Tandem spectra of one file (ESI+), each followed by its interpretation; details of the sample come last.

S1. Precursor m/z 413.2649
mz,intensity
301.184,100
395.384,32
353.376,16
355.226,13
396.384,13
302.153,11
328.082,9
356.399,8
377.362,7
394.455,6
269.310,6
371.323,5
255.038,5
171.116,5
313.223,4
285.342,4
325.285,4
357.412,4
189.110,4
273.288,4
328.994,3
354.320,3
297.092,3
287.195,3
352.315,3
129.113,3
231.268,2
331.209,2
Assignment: Tentative composition C24H38NaO4+. It comes off at 5187 s.

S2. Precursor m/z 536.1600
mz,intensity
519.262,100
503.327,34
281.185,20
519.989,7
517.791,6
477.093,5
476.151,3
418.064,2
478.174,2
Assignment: Reads as siloxane background ion. A better scan would help confirm this. Confidence 0.93. It comes off at 5195 s.

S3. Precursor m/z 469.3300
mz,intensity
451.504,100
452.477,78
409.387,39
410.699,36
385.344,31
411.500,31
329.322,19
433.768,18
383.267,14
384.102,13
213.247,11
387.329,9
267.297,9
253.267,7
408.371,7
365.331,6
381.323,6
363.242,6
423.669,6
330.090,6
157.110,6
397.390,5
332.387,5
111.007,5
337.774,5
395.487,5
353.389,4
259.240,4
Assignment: Tentative composition C30H45O4+. A better scan would help confirm this. It comes off at 5197 s.

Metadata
Species: Homo sapiens
Instrument: LTQ Orbitrap Velos
Preparation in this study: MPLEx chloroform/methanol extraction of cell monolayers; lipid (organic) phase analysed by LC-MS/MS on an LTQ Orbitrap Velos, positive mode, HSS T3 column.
Time: 48 h
Method: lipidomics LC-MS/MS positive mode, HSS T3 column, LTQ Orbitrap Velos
Material: primary human airway epithelial cells
Treatment: icMERS-CoV infection
Data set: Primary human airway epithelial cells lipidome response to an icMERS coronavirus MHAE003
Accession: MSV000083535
